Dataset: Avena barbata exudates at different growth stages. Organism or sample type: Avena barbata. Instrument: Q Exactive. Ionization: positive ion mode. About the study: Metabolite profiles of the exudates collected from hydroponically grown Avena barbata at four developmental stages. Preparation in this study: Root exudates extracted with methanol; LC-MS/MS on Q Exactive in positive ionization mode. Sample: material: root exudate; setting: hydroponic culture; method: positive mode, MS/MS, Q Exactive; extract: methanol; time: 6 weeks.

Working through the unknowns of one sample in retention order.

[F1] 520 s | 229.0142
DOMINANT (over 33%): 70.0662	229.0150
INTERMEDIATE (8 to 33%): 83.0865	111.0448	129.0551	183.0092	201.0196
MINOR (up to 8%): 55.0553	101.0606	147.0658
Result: No confident match or formula.

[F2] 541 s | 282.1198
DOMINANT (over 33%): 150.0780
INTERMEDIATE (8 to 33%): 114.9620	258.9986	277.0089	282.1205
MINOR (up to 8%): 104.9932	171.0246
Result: Unknown.

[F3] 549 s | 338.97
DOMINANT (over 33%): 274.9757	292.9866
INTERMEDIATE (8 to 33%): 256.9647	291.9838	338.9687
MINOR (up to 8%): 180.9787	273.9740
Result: Reads as inorganic or metal-containing ion. Estimated probability 0.80.

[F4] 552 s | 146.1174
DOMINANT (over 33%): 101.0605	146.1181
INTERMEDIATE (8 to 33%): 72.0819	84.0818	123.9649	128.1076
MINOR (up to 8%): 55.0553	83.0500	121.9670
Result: Fragments with one fitting formula: 128.1076 C7H14NO+, 101.0605 C5H9O2+, 84.0818 C5H10N+, 72.0819 C4H10N+, 55.0553 C4H7+. Commonly read as 84.0818 (lysine or pipecolate immonium), though other structures fit.

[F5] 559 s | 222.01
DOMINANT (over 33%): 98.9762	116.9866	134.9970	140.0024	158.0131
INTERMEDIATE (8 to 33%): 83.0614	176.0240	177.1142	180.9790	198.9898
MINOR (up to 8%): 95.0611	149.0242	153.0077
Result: Not annotated.

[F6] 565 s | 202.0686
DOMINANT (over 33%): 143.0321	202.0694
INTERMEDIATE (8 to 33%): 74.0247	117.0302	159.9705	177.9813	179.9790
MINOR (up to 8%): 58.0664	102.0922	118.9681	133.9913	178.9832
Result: Fragments with one fitting formula: 102.0922 C5H12NO+, 74.0247 C2H4NO2+.

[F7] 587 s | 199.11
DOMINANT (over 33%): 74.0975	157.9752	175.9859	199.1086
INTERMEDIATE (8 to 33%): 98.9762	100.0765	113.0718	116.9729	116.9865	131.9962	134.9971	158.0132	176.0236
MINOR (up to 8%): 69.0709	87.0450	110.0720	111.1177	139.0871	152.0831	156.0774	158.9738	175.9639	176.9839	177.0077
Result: Fragments with one fitting formula: 113.0718 C5H9N2O+, 111.1177 C8H15+, 100.0765 C5H10NO+, 87.0450 C4H7O2+, 74.0975 C4H12N+.

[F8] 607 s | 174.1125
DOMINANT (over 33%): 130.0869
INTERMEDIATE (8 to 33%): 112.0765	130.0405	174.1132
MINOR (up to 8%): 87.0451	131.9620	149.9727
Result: Fragments with one fitting formula: 130.0869 C6H12NO2+, 112.0765 C6H10NO+, 87.0451 C4H7O2+.

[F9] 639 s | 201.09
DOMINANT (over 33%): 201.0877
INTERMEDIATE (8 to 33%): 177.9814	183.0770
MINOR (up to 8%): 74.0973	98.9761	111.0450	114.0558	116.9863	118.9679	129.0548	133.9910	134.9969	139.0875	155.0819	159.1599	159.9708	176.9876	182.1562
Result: Fragments with one fitting formula: 74.0973 C4H12N+.

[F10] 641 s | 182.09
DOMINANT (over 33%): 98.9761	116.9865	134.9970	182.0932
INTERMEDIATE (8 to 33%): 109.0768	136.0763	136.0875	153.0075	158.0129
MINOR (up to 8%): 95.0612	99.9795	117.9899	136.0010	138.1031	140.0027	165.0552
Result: Unknown.

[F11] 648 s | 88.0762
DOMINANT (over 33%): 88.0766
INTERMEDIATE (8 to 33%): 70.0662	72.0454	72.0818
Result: Fragments with one fitting formula: 72.0818 C4H10N+, 72.0454 C3H6NO+, 70.0662 C4H8N+. Commonly read as 70.0662 (proline immonium), though other structures fit.

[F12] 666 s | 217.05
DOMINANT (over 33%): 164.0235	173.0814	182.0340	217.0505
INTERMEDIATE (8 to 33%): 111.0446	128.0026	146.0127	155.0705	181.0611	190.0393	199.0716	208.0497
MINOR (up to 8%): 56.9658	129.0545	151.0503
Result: Fragments with one fitting formula: 111.0446 C6H7O2+.

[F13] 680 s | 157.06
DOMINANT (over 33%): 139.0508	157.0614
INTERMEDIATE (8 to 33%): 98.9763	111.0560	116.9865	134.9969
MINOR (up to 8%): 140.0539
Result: Fragments with one fitting formula: 139.0508 C6H7N2O2+, 111.0560 C5H7N2O+.

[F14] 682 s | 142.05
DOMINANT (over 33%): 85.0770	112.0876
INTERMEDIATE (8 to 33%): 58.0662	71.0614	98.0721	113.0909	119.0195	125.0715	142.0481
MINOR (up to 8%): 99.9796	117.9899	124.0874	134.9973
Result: Fragments with one fitting formula: 58.0662 C3H8N+.

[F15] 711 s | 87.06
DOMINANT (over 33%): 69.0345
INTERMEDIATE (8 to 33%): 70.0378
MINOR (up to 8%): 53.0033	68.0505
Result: Unknown.

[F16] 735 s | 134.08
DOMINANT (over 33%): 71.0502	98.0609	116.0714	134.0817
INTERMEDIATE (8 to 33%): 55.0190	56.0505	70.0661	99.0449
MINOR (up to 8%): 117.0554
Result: Fragments with one fitting formula: 117.0554 C5H9O3+, 116.0714 C5H10NO2+.
